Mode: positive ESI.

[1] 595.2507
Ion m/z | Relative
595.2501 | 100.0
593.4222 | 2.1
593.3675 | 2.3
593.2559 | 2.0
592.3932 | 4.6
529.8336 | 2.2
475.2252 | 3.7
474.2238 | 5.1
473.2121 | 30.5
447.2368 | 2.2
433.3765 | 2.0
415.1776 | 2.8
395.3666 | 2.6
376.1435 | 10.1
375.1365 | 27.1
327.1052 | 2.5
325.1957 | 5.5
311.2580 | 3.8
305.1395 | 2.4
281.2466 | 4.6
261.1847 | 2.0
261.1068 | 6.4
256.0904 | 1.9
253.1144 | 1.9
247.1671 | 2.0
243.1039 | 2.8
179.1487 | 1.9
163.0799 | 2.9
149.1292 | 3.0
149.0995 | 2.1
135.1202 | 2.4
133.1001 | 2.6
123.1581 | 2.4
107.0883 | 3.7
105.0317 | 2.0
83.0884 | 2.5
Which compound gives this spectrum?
Best ion formula, uncertain: C31H40NaO10+. A better scan would help confirm this. Retention 7.9 min.

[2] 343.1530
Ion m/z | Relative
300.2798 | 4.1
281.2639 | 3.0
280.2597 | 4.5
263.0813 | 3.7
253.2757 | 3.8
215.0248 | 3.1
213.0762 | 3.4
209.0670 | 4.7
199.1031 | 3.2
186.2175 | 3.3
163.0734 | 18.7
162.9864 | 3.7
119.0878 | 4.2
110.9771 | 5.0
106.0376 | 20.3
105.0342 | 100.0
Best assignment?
The ion is C20H23O5+. A better scan would help confirm this. Retention 7.9 min.

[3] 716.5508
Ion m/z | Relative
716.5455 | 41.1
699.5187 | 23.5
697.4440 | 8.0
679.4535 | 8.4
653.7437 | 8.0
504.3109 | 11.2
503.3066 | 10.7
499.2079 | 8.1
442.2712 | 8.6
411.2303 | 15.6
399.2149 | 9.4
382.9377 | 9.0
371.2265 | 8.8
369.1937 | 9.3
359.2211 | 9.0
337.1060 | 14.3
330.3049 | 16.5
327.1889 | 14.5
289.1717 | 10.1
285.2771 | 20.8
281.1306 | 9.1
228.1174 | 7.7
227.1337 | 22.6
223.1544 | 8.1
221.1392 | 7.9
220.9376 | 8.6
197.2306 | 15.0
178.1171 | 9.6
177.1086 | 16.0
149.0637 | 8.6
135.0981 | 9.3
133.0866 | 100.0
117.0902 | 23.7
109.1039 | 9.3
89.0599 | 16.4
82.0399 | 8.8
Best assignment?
Best ion formula, uncertain: C36H78NO12+. A better scan would help confirm this. Retention 7.9 min.

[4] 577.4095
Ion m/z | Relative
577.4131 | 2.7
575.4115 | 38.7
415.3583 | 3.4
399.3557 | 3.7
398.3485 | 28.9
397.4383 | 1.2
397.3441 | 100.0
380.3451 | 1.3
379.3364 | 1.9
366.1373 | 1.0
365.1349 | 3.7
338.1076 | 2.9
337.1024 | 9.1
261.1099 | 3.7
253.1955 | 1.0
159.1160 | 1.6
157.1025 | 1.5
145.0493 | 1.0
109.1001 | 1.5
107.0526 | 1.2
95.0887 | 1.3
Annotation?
Best ion formula, uncertain: C34H57O7+. A better scan would help confirm this. (p = 0.69). Retention 8.0 min.
Chance of each structure for C34H56O7 [M+H]+: CC(C)C(C)CCC(C)C1CCC2C3CC=C4CC(OC5OC(CO)C(O)C(O)C5O)CCC4(C)C3C(=O)CC12C, p=0.11; CC1CCC2(CC3CC4C5CCC6CC(OC7OC(CO)C(O)C(O)C7O)CCC6(C)C5CCC4(C)C3C2C)OC1, p=0.07; something else, p=0.82
Assigned peaks: 577.4131: C34H57O7+ precursor; 397.3441: C28H45O+ loss of C6H12O6

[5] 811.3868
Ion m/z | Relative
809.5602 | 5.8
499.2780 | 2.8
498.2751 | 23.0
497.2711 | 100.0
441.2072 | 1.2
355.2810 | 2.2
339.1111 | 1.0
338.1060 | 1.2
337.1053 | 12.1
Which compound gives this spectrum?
C42H60NaO14+; most likely C42H60O14 as [M+Na]+. No structure assigned. (p = 0.77). Retention 8.0 min.

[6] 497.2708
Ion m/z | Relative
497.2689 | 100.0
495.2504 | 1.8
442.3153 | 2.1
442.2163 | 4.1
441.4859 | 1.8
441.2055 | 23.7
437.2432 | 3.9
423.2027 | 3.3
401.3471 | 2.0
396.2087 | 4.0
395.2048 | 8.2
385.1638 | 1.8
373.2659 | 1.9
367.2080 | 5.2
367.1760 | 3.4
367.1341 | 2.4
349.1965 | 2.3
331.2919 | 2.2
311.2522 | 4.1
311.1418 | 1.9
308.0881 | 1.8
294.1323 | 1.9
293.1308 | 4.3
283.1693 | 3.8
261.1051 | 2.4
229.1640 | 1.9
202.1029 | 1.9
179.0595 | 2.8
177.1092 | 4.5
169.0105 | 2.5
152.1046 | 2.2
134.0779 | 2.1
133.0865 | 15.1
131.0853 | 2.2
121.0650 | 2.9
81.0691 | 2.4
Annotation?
The ion is C24H42NaO9+. This ion alone may not settle the call. Retention 8.0 min.

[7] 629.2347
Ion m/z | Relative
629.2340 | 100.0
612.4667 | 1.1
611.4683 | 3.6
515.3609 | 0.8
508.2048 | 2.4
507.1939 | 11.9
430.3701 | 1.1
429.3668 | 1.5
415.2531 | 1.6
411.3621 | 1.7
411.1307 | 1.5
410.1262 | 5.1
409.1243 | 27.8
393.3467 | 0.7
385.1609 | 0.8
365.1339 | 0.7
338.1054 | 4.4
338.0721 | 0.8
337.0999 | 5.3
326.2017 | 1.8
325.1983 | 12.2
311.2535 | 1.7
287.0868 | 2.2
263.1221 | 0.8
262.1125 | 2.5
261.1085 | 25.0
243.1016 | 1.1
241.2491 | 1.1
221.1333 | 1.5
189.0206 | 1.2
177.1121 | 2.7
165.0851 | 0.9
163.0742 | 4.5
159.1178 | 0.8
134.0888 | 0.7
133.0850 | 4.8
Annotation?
Best ion formula, uncertain: C34H38NaO10+. (p = 0.65). Retention 8.0 min.
Assigned peaks: 629.2340: C34H38NaO10+ precursor; 409.1243: C21H22NaO7+; 287.0868: C14H16NaO5+; 261.1085: C13H18NaO4+; 243.1016: C15H15O3+; 163.0742: C10H11O2+

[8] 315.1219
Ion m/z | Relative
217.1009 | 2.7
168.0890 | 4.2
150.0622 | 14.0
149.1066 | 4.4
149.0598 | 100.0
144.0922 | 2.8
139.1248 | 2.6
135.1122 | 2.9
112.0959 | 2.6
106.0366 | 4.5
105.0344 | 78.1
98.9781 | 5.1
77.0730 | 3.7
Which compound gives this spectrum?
Tentatively Diethylene glycol dibenzoate, O=C(OCCOCCOC(=O)c1ccccc1)c1ccccc1 (C18H18O5, [M+H]+). A better scan would help confirm this. (p = 0.64). Retention 8.1 min.
Chance of each structure for C18H18O5 [M+H]+: Diethylene glycol dibenzoate, O=C(OCCOCCOC(=O)c1ccccc1)c1ccccc1, p=0.64; something else, p=0.36
Assigned peaks: 149.0598: C9H9O2+ loss of C9H10O3

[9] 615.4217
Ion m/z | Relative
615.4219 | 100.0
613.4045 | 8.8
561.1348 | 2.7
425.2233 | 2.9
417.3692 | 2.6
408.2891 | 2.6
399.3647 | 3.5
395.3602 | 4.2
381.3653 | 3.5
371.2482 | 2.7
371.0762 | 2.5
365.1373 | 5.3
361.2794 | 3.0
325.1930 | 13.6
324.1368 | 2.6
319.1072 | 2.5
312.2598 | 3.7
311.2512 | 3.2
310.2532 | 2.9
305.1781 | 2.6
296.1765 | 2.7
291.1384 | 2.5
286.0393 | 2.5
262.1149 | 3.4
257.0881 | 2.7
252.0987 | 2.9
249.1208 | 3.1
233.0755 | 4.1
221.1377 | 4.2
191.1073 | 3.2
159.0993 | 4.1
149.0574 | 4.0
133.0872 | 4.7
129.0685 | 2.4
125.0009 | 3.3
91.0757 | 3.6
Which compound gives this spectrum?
Best ion formula, uncertain: C35H60NaO7+. A better scan would help confirm this. Retention 8.1 min.

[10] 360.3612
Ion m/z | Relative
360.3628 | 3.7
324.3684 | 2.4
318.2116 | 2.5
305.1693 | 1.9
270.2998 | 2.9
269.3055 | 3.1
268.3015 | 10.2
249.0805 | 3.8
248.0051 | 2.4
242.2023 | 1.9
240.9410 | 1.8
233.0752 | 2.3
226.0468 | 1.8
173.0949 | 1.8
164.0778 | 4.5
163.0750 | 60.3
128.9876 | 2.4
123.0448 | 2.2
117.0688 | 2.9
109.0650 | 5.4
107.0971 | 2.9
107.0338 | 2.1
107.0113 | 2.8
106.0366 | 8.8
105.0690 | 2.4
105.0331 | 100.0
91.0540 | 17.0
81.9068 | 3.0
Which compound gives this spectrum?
The ion is C25H46N+. Some main peaks are unassigned, so the spectrum may be mixed. Retention 8.1 min.

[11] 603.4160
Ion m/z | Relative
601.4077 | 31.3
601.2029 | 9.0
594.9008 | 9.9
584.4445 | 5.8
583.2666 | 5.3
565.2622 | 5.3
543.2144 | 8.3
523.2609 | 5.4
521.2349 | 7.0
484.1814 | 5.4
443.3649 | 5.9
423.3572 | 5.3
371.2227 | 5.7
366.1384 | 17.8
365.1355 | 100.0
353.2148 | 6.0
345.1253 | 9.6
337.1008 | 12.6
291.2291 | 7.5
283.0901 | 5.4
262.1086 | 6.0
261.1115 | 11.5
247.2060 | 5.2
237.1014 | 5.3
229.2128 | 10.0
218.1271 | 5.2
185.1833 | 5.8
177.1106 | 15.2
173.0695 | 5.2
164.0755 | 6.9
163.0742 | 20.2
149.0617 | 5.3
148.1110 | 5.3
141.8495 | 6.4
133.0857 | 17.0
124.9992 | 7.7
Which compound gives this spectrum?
Fragments with one fitting formula: 148.1110 C10H14N+, 133.0857 C6H13O3+. Retention 8.1 min.

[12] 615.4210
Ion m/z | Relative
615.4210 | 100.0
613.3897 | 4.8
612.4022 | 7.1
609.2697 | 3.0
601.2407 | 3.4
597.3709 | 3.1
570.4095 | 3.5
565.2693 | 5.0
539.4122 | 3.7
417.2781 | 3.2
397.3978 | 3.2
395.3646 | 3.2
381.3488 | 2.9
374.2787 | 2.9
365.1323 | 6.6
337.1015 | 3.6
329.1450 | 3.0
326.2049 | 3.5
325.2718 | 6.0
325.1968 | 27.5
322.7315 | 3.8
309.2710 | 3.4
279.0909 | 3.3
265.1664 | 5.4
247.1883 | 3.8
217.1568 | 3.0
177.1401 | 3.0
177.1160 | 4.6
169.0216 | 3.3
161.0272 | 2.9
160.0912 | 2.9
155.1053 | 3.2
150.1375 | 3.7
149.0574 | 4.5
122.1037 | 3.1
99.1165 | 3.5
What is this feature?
Best ion formula, uncertain: C35H60NaO7+. A better scan would help confirm this. Retention 8.1 min.

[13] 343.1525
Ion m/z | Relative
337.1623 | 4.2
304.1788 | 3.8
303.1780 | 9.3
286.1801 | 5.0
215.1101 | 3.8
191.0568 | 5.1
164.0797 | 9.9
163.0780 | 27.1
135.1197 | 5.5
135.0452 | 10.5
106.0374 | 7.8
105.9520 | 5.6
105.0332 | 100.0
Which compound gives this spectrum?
C20H23O5+; most likely C20H22O5 as [M+H]+. No structure assigned. A better scan would help confirm this. (p = 0.91). Retention 8.2 min.
Chance of each structure for C20H22O5 [M+H]+: Di(propylene glycol) dibenzoate, CC(COCC(C)OC(=O)c1ccccc1)OC(=O)c1ccccc1, p=0.28; 2-(2-benzoyloxypropoxy)propyl benzoate, CC(COC(=O)c1ccccc1)OCC(C)OC(=O)c1ccccc1, p=0.26; something else, p=0.46
Assigned peaks: 105.0332: C7H5O+

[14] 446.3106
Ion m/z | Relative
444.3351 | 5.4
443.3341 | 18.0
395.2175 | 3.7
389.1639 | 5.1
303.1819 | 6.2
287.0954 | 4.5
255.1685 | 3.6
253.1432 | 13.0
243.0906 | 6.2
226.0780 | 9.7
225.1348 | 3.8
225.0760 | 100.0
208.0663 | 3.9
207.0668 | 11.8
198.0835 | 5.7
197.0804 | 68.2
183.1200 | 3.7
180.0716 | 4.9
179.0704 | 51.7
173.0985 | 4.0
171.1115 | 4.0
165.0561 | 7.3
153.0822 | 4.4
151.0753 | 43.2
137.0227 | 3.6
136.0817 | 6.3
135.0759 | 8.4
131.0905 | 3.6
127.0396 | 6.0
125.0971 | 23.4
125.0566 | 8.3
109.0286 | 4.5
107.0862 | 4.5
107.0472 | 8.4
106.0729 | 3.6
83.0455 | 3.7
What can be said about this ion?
C23H44NO7+; most likely C23H40O7 as [M+NH4]+. No structure assigned. (p = 0.80). Retention 8.2 min.
Assigned peaks: 225.0760: C11H13O5+; 197.0804: C10H13O4+; 179.0704: C10H11O3+; 151.0753: C9H11O2+; 109.0286: C6H5O2+; 107.0862: C8H11+

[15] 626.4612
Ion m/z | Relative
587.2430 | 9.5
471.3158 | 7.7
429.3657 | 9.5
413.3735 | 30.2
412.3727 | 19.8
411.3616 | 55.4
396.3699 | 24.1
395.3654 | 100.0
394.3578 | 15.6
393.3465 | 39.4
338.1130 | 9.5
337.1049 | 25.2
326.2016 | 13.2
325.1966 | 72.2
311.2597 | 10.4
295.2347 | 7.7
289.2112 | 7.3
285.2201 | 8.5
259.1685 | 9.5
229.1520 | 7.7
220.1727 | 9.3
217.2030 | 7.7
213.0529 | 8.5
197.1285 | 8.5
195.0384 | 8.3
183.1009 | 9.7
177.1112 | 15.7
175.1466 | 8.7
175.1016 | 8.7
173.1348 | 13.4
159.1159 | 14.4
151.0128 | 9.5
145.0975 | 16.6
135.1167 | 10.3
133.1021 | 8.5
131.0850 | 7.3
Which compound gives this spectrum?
Best ion formula, uncertain: C35H64NO8+. A better scan would help confirm this. Retention 8.2 min.

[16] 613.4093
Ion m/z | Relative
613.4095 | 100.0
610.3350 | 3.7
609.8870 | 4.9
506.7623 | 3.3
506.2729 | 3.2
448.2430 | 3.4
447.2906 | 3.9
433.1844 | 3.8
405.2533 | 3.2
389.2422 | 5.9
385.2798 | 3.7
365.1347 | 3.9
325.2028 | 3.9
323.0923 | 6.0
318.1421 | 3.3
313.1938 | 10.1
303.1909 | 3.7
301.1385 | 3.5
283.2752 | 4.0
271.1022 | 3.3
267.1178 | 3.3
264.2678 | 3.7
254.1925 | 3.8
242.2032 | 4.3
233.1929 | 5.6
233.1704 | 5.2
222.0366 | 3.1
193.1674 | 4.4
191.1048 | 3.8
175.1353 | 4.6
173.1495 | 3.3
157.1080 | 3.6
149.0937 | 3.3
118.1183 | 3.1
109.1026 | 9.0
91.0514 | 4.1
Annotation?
Best ion formula, uncertain: C35H58NaO7+. A better scan would help confirm this. Retention 8.3 min.

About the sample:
Source: Homo sapiens
Instrument: maXis
Study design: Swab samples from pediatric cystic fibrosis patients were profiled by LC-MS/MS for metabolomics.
Run details: clinical group: pediatric cystic fibrosis; method: maXis LC-MS/MS
Project: Pediatric CF samples
